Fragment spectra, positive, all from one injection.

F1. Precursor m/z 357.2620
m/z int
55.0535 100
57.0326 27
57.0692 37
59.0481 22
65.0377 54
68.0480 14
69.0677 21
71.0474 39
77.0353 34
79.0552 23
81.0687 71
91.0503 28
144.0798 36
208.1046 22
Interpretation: Tentative composition C20H37O5+. Confidence 0.61. tR 2.4 min.
Peak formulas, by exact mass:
81.0687 C6H9+
79.0552 C6H7+
71.0474 C4H7O+
65.0377 C5H5+
59.0481 C3H7O+
57.0692 C4H9+
57.0326 C3H5O+
55.0535 C4H7+

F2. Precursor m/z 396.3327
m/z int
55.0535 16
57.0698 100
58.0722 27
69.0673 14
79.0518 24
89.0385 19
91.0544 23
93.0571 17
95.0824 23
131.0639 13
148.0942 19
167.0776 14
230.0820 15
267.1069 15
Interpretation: Likely formula C20H42O6 ([M+NH4]+, ion C20H46NO6+). Likely class: Organooxygen compounds. This scan alone may not settle the call. Confidence 0.72. tR 2.4 min.
Chance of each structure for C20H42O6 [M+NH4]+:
2-[2-[2-[2-(2-decoxyethoxy)ethoxy]ethoxy]ethoxy]ethanol, CCCCCCCCCCOCCOCCOCCOCCOCCO: 0.27
CCCCCCC(C)CCOCCOCCOCCOCCOCCO: 0.04
not listed: 0.69
Peak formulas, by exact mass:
91.0544 C7H7+
89.0385 C7H5+
57.0698 C4H9+
55.0535 C4H7+

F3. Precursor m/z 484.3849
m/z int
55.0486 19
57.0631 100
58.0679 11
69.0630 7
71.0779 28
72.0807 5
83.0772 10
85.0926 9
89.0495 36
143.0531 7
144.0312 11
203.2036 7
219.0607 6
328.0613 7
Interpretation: Tentative composition C24H54NO8+. This scan alone may not settle the call. Some main peaks are unassigned, so the spectrum may be mixed. tR 2.3 min.

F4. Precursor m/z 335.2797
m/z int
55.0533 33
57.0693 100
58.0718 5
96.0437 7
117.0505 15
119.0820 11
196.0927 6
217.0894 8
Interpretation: Likely formula C18H38O5 ([M+H]+, ion C18H39O5+). Likely class: Organooxygen compounds. This scan alone may not settle the call. Confidence 0.91. tR 2.4 min.
Chance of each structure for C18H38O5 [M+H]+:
2-[2-[2-(2-decoxyethoxy)ethoxy]ethoxy]ethanol, CCCCCCCCCCOCCOCCOCCOCCO: 0.42
2-[2-[2-[2-(3-methylnonoxy)ethoxy]ethoxy]ethoxy]ethanol, CCCCCCC(C)CCOCCOCCOCCOCCO: 0.05
not listed: 0.53
Peak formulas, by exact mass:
57.0693 C4H9+
55.0533 C4H7+

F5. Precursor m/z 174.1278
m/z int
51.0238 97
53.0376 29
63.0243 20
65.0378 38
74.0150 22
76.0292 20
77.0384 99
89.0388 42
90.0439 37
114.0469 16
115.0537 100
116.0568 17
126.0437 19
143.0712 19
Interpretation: Tentatively 2,2,4-Trimethyl-1,2-dihydroquinoline, CC1=CC(C)(C)Nc2ccccc21 (C12H15N, [M+H]+). Confidence 0.54. tR 2.5 min.
Chance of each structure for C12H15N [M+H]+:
2,2,4-Trimethyl-1,2-dihydroquinoline, CC1=CC(C)(C)Nc2ccccc21: 0.54
not listed: 0.46
Peak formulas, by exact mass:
115.0537 C9H7+
89.0388 C7H5+
77.0384 C6H5+
65.0378 C5H5+
63.0243 C5H3+
53.0376 C4H5+
51.0238 C4H3+

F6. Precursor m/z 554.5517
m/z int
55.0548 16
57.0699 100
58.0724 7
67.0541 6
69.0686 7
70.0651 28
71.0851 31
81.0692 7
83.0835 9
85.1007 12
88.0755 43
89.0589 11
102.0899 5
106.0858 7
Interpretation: Tentative composition C35H72NO3+. Confidence 0.88. tR 2.5 min.
Peak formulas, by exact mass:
85.1007 C6H13+
81.0692 C6H9+
71.0851 C5H11+
69.0686 C5H9+
67.0541 C5H7+
57.0699 C4H9+
55.0548 C4H7+

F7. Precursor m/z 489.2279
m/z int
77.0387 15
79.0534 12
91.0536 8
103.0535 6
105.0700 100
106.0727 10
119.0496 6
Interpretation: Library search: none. Formula: undetermined. By mass alone: 105.0700 C8H9+, 77.0387 C6H5+. tR 2.6 min.

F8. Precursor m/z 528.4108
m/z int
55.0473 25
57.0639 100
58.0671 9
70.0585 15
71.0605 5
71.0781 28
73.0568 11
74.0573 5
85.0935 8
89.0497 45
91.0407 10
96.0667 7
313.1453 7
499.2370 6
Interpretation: Tentative composition C26H58NO9+. This scan alone may not settle the call. Some main peaks are unassigned, so the spectrum may be mixed. tR 2.3 min.

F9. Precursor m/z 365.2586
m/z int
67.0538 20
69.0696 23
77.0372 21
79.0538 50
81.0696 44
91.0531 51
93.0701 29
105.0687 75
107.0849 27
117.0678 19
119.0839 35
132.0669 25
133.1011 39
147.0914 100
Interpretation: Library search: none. Candidate ion formulas, none certain: C24H33N2O+, score 0.43. By mass alone: 133.1011 C10H13+, 93.0701 C7H9+, 69.0696 C5H9+. tR 2.2 min.

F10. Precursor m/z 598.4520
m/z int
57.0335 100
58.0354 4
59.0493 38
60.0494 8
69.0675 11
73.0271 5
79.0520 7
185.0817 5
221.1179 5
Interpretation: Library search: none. Formula: undetermined. By mass alone: 73.0271 C3H5O2+, 59.0493 C3H7O+, 57.0335 C3H5O+. tR 2.4 min.

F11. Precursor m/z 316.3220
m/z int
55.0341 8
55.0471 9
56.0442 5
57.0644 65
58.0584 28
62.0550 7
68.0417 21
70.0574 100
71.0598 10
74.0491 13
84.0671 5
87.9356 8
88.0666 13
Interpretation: Tentative composition C19H42NO2+. This scan alone may not settle the call. Some main peaks are unassigned, so the spectrum may be mixed. tR 2.3 min.

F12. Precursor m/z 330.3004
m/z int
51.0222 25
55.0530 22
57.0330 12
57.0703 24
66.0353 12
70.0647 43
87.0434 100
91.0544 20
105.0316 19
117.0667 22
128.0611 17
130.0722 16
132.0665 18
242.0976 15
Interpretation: Tentative composition C19H40NO3+. This scan alone may not settle the call. Confidence 0.88. tR 2.2 min.
Peak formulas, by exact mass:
132.0665 C5H10NO3+
91.0544 C7H7+
87.0434 C4H7O2+
70.0647 C4H8N+
57.0703 C4H9+
57.0330 C3H5O+
55.0530 C4H7+
51.0222 C4H3+

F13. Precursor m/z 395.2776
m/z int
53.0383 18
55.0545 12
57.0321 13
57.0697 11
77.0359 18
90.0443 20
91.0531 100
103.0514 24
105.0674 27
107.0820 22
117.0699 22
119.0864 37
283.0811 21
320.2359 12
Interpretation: Tentative composition C23H39O5+. Confidence 0.57. tR 2.4 min.
Chance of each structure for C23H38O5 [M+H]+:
C=CCCCCC(C)CCCC=CC#CCCC(OC)C(=O)OCC(O)CO: 0.10
not listed: 0.90
Peak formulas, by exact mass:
119.0864 C9H11+
117.0699 C9H9+
91.0531 C7H7+
57.0697 C4H9+
57.0321 C3H5O+
55.0545 C4H7+
53.0383 C4H5+

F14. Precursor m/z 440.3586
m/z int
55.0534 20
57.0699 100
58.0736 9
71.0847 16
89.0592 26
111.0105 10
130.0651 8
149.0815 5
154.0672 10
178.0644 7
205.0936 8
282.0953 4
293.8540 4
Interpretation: Likely formula C22H46O7 ([M+NH4]+, ion C22H50NO7+). Likely class: Organooxygen compounds. Confidence 0.81. tR 2.3 min.
Chance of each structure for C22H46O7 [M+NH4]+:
CCCCCCCCCCOCCOCCOCCOCCOCCOCCO: 0.50
not listed: 0.50
Peak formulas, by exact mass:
149.0815 C6H13O4+
89.0592 C4H9O2+
71.0847 C5H11+
57.0699 C4H9+
55.0534 C4H7+

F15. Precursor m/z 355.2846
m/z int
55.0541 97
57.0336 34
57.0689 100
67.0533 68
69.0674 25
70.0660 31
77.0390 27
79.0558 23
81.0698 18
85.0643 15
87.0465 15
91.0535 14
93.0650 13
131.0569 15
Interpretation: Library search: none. Formula: undetermined. By mass alone: 81.0698 C6H9+, 77.0390 C6H5+, 70.0660 C4H8N+, 57.0689 C4H9+, 57.0336 C3H5O+, 55.0541 C4H7+. Commonly read as 70.0660 (proline immonium), though other structures fit. tR 2.4 min.

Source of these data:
Species: Antarctic bacteria
MS platform: Agilent QTOF
Treatment: lipopolysaccharide (LPS)
Medium: YES
Data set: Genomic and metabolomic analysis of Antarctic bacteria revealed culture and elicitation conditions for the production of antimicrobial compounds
Tags: Metabolome, Antarctic, Bacteria
